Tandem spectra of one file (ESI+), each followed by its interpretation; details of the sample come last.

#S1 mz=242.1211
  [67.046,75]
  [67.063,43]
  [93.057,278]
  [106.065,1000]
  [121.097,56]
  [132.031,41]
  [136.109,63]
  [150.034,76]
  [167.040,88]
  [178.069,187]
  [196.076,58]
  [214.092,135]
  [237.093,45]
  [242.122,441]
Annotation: Ion C12H20NO2S+, likely [M+H]+ of C12H19NO2S; structure open. A better scan would help confirm this. It comes off at 526 s.
Assigned peaks: 242.122: precursor; 178.069: C10H12NS+ (loss of C2H8O2); 106.065: C7H8N+ (loss of C5H12O2S); 93.057: C6H7N+•

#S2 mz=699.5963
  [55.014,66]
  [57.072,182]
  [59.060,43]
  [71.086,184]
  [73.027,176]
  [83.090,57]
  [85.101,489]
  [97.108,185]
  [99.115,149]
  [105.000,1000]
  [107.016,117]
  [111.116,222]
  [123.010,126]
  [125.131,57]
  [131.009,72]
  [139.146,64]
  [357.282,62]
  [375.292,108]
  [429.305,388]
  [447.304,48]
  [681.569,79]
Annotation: Best ion formula, uncertain: C42H83O5S+. A better scan would help confirm this. It comes off at 513 s.
Assigned peaks: 375.292: C21H43O3S+; 357.282: C21H41O2S+; 123.010: C3H7O3S+; 111.116: C8H15+; 107.016: C3H7O2S+; 105.000: C3H5O2S+; 85.101: C6H13+; 71.086: C5H11+
Chance of each structure for C42H82O5S [M+H]+: octadecyl 3-(3-octadecoxy-3-oxopropyl)sulfinylpropanoate, CCCCCCCCCCCCCCCCCCOC(=O)CCS(=O)CCC(=O)OCCCCCCCCCCCCCCCCCC, p=17%; not listed, p=83%

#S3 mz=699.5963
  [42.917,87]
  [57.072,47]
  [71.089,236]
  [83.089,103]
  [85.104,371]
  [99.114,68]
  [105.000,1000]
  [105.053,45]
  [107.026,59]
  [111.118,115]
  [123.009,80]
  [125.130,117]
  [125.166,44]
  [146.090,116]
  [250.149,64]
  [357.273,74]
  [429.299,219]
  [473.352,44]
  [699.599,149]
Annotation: Best ion formula, uncertain: C42H83O5S+. A better scan would help confirm this. It comes off at 523 s.

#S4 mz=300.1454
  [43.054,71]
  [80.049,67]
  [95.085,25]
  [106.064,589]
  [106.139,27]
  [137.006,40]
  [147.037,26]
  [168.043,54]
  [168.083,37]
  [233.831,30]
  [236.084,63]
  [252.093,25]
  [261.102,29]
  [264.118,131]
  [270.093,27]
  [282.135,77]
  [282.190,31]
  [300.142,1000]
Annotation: Losses from the precursor: H2O to 282.135. By mass alone: 80.049 C5H6N+, 43.054 C3H7+. It comes off at 521 s.

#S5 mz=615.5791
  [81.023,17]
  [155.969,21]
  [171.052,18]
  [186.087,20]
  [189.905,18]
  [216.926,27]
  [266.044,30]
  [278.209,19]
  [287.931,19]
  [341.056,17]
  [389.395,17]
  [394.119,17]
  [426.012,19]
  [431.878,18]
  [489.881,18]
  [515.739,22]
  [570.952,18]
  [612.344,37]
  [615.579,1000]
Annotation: Best ion formula, uncertain: C38H76N2NaO2+. This ion alone may not settle the call. It comes off at 516 s.

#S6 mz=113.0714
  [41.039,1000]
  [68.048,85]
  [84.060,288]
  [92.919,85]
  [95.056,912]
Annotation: Best ion formula, uncertain: C5H9N2O+. Some main peaks are unassigned, so the spectrum may be mixed. It comes off at 516 s.

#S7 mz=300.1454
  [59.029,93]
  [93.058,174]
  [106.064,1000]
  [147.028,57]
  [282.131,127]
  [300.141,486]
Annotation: Ranked ion formulas (unconfirmed): C14H22NO6+ (score 0.77, explains 34%). The first would be C14H21NO6 as [M+H]+. Under C14H22NO6+: fragments: 147.028 C5H7O5+, 106.064 C7H8N+. It comes off at 528 s.

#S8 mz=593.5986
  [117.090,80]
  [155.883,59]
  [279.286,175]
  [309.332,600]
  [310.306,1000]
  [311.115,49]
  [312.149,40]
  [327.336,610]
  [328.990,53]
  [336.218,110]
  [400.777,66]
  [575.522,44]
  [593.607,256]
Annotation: Best ion formula, uncertain: C38H77N2O2+. A better scan would help confirm this. Some main peaks are unassigned, so the spectrum may be mixed. It comes off at 521 s.

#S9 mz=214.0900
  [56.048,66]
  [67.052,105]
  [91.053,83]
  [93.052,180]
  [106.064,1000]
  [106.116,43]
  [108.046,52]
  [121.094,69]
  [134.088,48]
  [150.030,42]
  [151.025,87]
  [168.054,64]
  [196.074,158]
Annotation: Ion formula C10H16NO2S+; adduct and structure open. A better scan would help confirm this. It comes off at 518 s.

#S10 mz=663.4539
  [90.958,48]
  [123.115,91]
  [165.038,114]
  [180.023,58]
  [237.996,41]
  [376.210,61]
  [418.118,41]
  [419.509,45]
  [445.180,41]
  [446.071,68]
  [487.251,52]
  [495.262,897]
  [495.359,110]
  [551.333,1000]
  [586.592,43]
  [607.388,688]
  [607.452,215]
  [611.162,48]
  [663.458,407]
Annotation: Best ion formula, uncertain: C42H64O4P+. A better scan would help confirm this. It comes off at 519 s.

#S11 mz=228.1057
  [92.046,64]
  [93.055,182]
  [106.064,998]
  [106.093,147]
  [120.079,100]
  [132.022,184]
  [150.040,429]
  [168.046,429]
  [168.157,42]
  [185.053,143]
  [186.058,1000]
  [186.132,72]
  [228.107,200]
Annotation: Ion formula C11H18NO2S+; adduct and structure open. A better scan would help confirm this. It comes off at 526 s.

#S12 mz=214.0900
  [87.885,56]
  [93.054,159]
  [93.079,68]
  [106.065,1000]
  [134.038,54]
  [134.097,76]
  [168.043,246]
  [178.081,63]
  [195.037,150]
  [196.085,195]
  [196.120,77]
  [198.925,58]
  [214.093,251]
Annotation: Ion C10H16NO2S+, likely [M+H]+ of C10H15NO2S; structure open. A better scan would help confirm this. It comes off at 508 s.
Assigned peaks: 106.065: C7H8N+ (loss of C3H8O2S)

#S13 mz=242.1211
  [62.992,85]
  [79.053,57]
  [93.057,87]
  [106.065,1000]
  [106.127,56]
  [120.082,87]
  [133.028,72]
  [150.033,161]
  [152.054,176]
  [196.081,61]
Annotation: Ion C12H20NO2S+, likely [M+H]+ of C12H19NO2S; structure open. A better scan would help confirm this. It comes off at 518 s.
Assigned peaks: 133.028: C8H5O2+ (loss of C4H15NS); 106.065: C7H8N+ (loss of C5H12O2S)

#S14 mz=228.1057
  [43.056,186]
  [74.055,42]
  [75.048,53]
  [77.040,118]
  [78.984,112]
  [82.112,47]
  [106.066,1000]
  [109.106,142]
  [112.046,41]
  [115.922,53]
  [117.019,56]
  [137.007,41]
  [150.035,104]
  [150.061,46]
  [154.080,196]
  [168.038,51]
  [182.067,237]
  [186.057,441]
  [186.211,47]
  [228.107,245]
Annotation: Best ion formula, uncertain: C11H18NO2S+. A better scan would help confirm this. It comes off at 516 s.

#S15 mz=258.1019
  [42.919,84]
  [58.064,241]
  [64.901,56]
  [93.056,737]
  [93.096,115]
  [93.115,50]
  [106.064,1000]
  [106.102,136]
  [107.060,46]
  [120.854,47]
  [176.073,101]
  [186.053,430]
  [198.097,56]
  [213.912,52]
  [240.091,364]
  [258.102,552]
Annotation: Losses from the precursor: H2O to 240.091. By mass alone: 58.064 C3H8N+. It comes off at 518 s.

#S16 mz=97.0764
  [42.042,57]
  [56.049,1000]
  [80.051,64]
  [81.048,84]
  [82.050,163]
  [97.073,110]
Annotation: Ion formula C5H9N2+; adduct and structure open. Likely class: Azoles. A better scan would help confirm this. It comes off at 510 s.
Assigned peaks: 56.049: C3H6N+ (loss of C2H3N)

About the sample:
Organism: Mus musculus
This injection: method: Q-TOF positive mode, MS/MS, CSH column
Title: Metabolomics Workbench ST000321 - GNPS - Effects of LGG on current drinkers gut metabolism
Tags: Metabolomics Workbench, ST000321, Metabolomics
MassIVE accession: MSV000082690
